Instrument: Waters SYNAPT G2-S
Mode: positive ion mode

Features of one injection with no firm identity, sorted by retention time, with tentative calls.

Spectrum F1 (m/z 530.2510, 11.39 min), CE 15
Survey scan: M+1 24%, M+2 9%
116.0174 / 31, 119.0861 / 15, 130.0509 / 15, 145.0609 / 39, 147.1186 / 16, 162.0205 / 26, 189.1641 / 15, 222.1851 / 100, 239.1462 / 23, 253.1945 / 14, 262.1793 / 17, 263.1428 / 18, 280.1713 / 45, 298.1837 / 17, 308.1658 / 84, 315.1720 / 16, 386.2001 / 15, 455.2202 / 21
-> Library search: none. No formula scored well. Low-mass fragments fit 145.0609 C5H9N2O3+, 130.0509 C5H8NO3+, 119.0861 C9H11+.

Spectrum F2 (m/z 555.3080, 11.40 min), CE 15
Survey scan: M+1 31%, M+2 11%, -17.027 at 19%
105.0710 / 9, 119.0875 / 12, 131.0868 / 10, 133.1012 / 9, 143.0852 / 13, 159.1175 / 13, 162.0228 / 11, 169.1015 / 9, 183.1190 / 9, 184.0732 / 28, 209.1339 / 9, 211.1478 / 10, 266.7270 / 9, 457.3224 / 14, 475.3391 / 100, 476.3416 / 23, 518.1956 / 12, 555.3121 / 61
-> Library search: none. No formula scored well. Low-mass fragments fit 169.1015 C13H13+, 159.1175 C12H15+, 143.0852 C11H11+, 133.1012 C10H13+.

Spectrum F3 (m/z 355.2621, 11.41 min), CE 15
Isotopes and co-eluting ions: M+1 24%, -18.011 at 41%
105.0707 / 51 = C8H9+, 107.0863 / 47 = C8H11+, 119.0859 / 53 = C9H11+, 128.0610 / 34, 129.0684 / 52, 131.0859 / 73 = C10H11+, 142.0774 / 54 = C11H10+•, 143.0867 / 48 = C11H11+, 144.0891 / 36, 145.1018 / 100 = C11H13+, 146.1034 / 35, 156.0912 / 34, 157.1008 / 57 = C12H13+, 158.1049 / 37, 159.1159 / 43, 169.1012 / 51 = C13H13+, 185.1323 / 39 = C14H17+, 187.1488 / 51 = C14H19+
-> Ion formula probably C24H35O2+.

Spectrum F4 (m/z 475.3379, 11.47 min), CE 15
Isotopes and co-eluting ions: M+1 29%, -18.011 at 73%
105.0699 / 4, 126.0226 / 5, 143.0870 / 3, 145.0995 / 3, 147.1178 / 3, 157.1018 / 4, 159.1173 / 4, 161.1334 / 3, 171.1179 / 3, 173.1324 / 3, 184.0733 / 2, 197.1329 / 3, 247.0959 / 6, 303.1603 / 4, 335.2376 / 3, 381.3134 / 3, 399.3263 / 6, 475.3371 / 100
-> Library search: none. No formula scored well. Low-mass fragments fit 173.1324 C13H17+, 171.1179 C13H15+, 161.1334 C12H17+, 159.1173 C12H15+, 157.1018 C12H13+, 147.1178 C11H15+, 105.0699 C8H9+.

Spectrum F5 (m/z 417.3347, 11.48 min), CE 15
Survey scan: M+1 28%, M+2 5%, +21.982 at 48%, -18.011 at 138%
105.0703 / 77 = C8H9+, 107.0854 / 37 = C8H11+, 119.0879 / 25, 121.1007 / 25 = C9H13+, 131.0855 / 49 = C10H11+, 133.1020 / 46 = C10H13+, 143.0856 / 40 = C11H11+, 145.1012 / 82 = C11H13+, 147.1172 / 49 = C11H15+, 157.1012 / 56 = C12H13+, 159.1162 / 83, 171.1179 / 48 = C13H15+, 173.1335 / 42 = C13H17+, 185.1333 / 41 = C14H17+, 199.1490 / 50 = C15H19+, 213.1652 / 54 = C16H21+, 381.3153 / 100 = C27H41O+ (2 H2O lost), 399.3252 / 61 = C27H43O2+ (H2O lost)
-> Likely formula C27H48O5 ([M+H-2H2O]+, ion C27H45O3+). Class: Steroids and steroid derivatives.
Possible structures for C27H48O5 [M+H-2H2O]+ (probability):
  0.06 CC(CO)CC(O)CC(C)C1CCC2C3C(O)CC4CC(O)CCC4(C)C3CC(O)C12C
  0.05 Latimerol, CC(CCCC(CO)CO)C1CCC2C3C(O)CC4CC(O)CCC4(C)C3CC(O)C12C
  0.04 5beta-Bufol, CC(CCCC(C)(O)CO)C1CCC2C3C(O)CC4CC(O)CCC4(C)C3CC(O)C12C
  0.85 something else

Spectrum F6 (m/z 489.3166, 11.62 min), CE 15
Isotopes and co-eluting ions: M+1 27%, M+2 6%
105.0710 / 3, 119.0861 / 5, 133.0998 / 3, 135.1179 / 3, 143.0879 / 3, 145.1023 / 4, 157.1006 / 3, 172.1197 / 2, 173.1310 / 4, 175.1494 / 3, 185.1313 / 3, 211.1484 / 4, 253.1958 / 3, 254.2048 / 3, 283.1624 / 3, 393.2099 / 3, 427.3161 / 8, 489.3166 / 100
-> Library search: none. No formula scored well. Low-mass fragments fit 172.1197 C6H14N5O+, 145.1023 C11H13+, 135.1179 C10H15+, 119.0861 C9H11+.

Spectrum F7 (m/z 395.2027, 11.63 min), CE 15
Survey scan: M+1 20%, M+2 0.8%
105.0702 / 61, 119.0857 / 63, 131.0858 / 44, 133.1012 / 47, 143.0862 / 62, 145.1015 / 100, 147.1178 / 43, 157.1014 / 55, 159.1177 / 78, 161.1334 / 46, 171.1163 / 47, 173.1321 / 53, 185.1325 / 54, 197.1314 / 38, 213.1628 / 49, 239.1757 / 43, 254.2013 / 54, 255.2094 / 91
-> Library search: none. Formula candidates: C19H32NaO7+, score 0.22. Low-mass fragments fit 161.1334 C12H17+, 159.1177 C12H15+, 157.1014 C12H13+, 147.1178 C11H15+, 145.1015 C11H13+, 143.0862 C11H11+, 133.1012 C10H13+, 131.0858 C10H11+, 119.0857 C9H11+, 105.0702 C8H9+.

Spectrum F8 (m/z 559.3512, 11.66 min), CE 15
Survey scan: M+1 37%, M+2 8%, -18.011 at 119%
118.0658 / 11 = C8H8N+, 144.0809 / 11 = C10H10N+, 146.0603 / 40 = C9H8NO+, 157.1013 / 11 = C12H13+, 159.0915 / 17 = C10H11N2+, 171.1172 / 9 = C13H15+, 188.0710 / 100 = C11H10NO2+, 189.0734 / 15, 199.1490 / 10 = C15H19+, 209.1300 / 9 = C11H17N2O2+, 209.1347 / 11, 213.1641 / 12 = C16H21+, 227.1427 / 10 = C16H19O+, 319.2419 / 23 = C24H31+, 337.2515 / 55, 338.2559 / 10, 541.3408 / 32, 542.3379 / 11
-> [M+H-2H2O]+ of C35H50N2O6; probably Trp-CA, CC(CCC(=O)NC(Cc1c[nH]c2ccccc12)C(=O)O)C1CCC2C3C(O)CC4CC(O)CCC4(C)C3CC(O)C12C or a near isomer. Class: Steroids and steroid derivatives.
Possible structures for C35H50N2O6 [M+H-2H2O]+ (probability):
  0.49 Trp-CA, CC(CCC(=O)NC(Cc1c[nH]c2ccccc12)C(=O)O)C1CCC2C3C(O)CC4CC(O)CCC4(C)C3CC(O)C12C
  0.04 CC(CCC(=O)n1cc(CC(N)C(=O)O)c2ccccc21)C1CCC2C3C(O)CC4CC(O)CCC4(C)C3CC(O)C12C
  0.47 something else
